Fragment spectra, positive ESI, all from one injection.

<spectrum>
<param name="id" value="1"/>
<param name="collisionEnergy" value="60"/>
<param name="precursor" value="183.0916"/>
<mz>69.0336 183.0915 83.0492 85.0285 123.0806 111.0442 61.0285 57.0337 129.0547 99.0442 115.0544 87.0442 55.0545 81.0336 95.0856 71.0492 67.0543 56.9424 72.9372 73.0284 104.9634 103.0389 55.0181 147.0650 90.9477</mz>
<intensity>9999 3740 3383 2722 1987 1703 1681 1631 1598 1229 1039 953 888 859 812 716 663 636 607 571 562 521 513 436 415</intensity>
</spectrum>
Small ions: 115.0544 C9H7+, 95.0856 C7H11+, 67.0543 C5H7+, 61.0285 C2H5O2+. The spectrum may be mixed. Elutes at 4.8 min.

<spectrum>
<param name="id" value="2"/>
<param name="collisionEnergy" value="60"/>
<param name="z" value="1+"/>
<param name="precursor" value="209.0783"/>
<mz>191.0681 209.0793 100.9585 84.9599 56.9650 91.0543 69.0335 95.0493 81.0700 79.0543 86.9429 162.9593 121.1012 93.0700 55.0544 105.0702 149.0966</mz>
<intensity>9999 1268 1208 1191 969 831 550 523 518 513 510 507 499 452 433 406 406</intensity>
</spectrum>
Tentative composition C9H14NaO4+. Estimated probability 0.69. The spectrum may be mixed. Elutes at 4.8 min.
Peaks:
- 209.0793 = precursor
- 191.0681 = C9H12NaO3+ (loss of H2O)
- 105.0702 = C8H9+ (loss of CH5NaO4)
- 95.0493 = C6H7O+ (loss of C3H7NaO3)
- 93.0700 = C7H9+ (loss of C2H5NaO4)
- 91.0543 = C7H7+ (loss of C2H7NaO4)
- 81.0700 = C6H9+ (loss of C3H5NaO4)
- 79.0543 = C6H7+ (loss of C3H7NaO4)
- 69.0335 = C4H5O+ (loss of C5H9NaO3)
- 55.0544 = C4H7+ (loss of C5H7NaO4)

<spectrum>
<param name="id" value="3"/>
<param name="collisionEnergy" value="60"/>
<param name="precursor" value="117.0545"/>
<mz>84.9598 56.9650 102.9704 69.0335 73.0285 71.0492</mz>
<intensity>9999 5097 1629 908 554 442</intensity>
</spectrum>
Ion formula C5H9O3+; adduct and structure open. This scan alone may not settle the call. Some main peaks are unassigned, so the spectrum may be mixed. The spectrum may be mixed. Elutes at 4.8 min.

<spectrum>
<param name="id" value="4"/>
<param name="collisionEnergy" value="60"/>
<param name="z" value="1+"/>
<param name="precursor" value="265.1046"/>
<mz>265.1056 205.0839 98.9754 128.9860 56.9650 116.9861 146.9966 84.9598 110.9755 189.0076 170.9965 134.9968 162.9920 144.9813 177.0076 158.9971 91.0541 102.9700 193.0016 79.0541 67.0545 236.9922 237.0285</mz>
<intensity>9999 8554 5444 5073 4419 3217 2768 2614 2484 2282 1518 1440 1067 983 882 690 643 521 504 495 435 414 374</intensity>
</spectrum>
Tentative composition C12H18NaO5+. This ion alone may not settle the call. Some main peaks are unassigned, so the spectrum may be mixed. Elutes at 4.8 min.

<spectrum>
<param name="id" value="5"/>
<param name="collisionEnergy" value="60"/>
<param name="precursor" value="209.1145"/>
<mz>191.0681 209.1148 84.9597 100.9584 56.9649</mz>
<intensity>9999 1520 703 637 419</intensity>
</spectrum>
Tentative composition C10H18NaO3+. This scan alone may not settle the call. Some main peaks are unassigned, so the spectrum may be mixed. The spectrum may be mixed. Elutes at 4.8 min.

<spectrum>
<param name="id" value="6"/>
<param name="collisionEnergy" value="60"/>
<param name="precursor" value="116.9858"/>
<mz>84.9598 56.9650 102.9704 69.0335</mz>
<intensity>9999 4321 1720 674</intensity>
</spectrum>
Reads as inorganic or metal-containing ion. Estimated probability 0.80. Elutes at 4.8 min.

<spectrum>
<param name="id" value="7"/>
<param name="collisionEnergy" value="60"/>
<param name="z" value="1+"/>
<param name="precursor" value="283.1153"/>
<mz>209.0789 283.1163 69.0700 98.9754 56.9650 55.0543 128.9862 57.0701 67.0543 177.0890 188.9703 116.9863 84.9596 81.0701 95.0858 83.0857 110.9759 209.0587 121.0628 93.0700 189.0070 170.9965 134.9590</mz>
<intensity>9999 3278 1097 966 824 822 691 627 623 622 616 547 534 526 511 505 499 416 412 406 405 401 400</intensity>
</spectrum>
Ion C12H20NaO6+, likely [M+Na]+ of C12H20O6; structure open. Estimated probability 0.83. Elutes at 4.8 min.
Peaks:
- 283.1163 = precursor
- 209.0789 = C9H14NaO4+ (loss of C3H6O2)
- 177.0890 = C9H14NaO2+ (loss of C3H6O4)
- 121.0628 = C6H10NaO+ (loss of C6H10O5)
- 95.0858 = C7H11+ (loss of C5H9NaO6)
- 93.0700 = C7H9+ (loss of C5H11NaO6)
- 83.0857 = C6H11+
- 81.0701 = C6H9+
- 69.0700 = C5H9+
- 67.0543 = C5H7+
- 57.0701 = C4H9+
- 55.0543 = C4H7+

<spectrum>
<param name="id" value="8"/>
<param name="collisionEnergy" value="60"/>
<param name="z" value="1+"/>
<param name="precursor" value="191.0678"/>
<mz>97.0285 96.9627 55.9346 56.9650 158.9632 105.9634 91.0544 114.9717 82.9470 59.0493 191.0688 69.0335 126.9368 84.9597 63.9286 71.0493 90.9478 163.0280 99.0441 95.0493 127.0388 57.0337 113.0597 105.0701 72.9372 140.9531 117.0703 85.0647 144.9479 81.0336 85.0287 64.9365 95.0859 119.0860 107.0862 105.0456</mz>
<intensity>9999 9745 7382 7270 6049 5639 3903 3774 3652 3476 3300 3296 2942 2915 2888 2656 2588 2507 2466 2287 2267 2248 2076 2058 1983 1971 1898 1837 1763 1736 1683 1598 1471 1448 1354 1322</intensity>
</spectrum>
Ion formula C9H12NaO3+; adduct and structure open. This ion alone may not settle the call. Some main peaks are unassigned, so the spectrum may be mixed. Elutes at 4.8 min.

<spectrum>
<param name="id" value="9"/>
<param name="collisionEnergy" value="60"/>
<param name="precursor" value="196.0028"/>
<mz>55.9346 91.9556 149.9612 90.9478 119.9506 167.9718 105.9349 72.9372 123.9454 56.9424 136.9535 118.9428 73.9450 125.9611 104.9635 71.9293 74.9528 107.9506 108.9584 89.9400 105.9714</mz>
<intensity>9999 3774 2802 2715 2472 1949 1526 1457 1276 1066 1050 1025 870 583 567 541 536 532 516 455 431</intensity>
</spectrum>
Reads as inorganic or metal-containing ion. Estimated probability 0.80. Elutes at 4.9 min.

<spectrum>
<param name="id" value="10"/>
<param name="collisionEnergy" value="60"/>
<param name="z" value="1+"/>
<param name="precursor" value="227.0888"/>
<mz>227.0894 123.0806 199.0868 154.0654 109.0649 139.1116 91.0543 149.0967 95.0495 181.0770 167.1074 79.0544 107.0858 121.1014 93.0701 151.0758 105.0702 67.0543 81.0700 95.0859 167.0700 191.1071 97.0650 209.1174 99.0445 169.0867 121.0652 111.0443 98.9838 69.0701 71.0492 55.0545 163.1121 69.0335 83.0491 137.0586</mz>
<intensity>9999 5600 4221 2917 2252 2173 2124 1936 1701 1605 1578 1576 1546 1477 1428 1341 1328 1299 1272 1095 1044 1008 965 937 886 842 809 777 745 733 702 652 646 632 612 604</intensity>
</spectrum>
Tentative composition C9H16NaO5+. This ion alone may not settle the call. Estimated probability 0.88. Elutes at 4.9 min.
Peaks:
- 227.0894 = precursor
- 169.0867 = C9H13O3+ (loss of H3NaO2)
- 167.0700 = C9H11O3+ (loss of H5NaO2)
- 151.0758 = C9H11O2+ (loss of H5NaO3)
- 123.0806 = C8H11O+ (loss of CH5NaO4)
- 121.0652 = C8H9O+ (loss of CH7NaO4)
- 111.0443 = C6H7O2+ (loss of C3H9NaO3)
- 109.0649 = C7H9O+ (loss of C2H7NaO4)
- 107.0858 = C8H11+ (loss of CH5NaO5)
- 105.0702 = C8H9+ (loss of CH7NaO5)
- 99.0445 = C5H7O2+ (loss of C4H9NaO3)
- 97.0650 = C6H9O+ (loss of C3H7NaO4)
- 95.0859 = C7H11+ (loss of C2H5NaO5)
- 95.0495 = C6H7O+ (loss of C3H9NaO4)
- 93.0701 = C7H9+ (loss of C2H7NaO5)
- 91.0543 = C7H7+ (loss of C2H9NaO5)
- 83.0491 = C5H7O+ (loss of C4H9NaO4)
- 81.0700 = C6H9+ (loss of C3H7NaO5)
- 79.0544 = C6H7+ (loss of C3H9NaO5)
- 71.0492 = C4H7O+ (loss of C5H9NaO4)
- 69.0701 = C5H9+ (loss of C4H7NaO5)
- 69.0335 = C4H5O+ (loss of C5H11NaO4)
- 67.0543 = C5H7+ (loss of C4H9NaO5)
- 55.0545 = C4H7+ (loss of C5H9NaO5)

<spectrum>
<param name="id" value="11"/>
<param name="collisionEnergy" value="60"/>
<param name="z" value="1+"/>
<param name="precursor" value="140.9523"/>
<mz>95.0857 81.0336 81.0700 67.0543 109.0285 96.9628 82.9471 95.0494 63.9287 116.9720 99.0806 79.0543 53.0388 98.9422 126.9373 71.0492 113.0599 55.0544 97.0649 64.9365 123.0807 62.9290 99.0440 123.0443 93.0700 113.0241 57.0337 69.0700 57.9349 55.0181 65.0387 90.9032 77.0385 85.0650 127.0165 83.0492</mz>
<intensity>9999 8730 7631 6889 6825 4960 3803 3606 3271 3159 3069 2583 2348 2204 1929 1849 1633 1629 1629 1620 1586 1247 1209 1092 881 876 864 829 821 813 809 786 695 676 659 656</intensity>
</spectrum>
Precursor loses C2H2O to 98.9422, CO2 to 96.9628. Elutes at 4.9 min.

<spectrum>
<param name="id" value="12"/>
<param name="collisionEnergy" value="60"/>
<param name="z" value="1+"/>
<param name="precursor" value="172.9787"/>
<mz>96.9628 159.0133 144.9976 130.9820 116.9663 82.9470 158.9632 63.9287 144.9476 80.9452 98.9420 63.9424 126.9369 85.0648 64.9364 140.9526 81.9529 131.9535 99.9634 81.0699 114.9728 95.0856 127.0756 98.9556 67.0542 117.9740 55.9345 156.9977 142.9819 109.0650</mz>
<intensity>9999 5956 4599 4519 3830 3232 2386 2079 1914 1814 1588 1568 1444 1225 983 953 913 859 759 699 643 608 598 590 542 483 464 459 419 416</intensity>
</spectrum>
Reads as inorganic or metal-containing ion. Estimated probability 0.80. Elutes at 4.9 min.

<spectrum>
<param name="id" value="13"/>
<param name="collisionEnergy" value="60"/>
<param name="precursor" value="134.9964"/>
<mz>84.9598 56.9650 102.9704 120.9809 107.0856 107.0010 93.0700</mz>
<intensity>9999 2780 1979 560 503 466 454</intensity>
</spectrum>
Probably not a sample metabolite as such: calcium adduct ion, CaC2H7O4+. Estimated probability 0.78. Elutes at 4.9 min.

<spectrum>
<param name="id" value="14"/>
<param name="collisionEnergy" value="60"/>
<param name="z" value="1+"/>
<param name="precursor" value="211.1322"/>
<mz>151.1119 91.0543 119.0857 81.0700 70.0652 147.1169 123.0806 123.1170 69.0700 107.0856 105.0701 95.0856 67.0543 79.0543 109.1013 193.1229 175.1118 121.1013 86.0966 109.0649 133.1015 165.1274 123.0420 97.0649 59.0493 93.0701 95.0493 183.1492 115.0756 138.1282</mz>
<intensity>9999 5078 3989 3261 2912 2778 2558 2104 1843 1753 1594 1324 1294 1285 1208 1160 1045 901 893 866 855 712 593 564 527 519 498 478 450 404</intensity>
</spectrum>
Precursor loses C2H4O2 to 151.1119. Small ions: 165.1274 C11H17O+, 151.1119 C10H15O+, 147.1169 C11H15+, 133.1015 C10H13+, 123.1170 C9H15+, 123.0806 C8H11O+, 121.1013 C9H13+, 119.0857 C9H11+, 109.1013 C8H13+, 109.0649 C7H9O+, 107.0856 C8H11+, 105.0701 C8H9+, 97.0649 C6H9O+, 95.0856 C7H11+, 93.0701 C7H9+, 91.0543 C7H7+, 86.0966 C5H12N+, 81.0700 C6H9+, 79.0543 C6H7+, 69.0700 C5H9+, 67.0543 C5H7+, 59.0493 C3H7O+. Commonly read as 91.0543 (benzyl or tropylium), though other structures fit. The spectrum may be mixed. Elutes at 4.9 min.

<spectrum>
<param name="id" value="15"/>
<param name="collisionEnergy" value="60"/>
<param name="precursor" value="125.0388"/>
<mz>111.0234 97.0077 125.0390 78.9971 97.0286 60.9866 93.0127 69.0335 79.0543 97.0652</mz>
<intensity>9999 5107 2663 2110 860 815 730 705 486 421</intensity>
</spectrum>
Probably not a sample metabolite as such: aluminium adduct ion, AlC2H10O4+. Estimated probability 0.86. Elutes at 4.9 min.

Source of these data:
Acquired on: Thermo Q Exactive Orbitrap
Run details: method: positive mode, data-dependent top5 MS2; run type: pooled QC; chromatography: Reversed phase; ACQUITY UPLC BEH C18 (100 x 2.1mm,1.7um); material: Plant
Dataset: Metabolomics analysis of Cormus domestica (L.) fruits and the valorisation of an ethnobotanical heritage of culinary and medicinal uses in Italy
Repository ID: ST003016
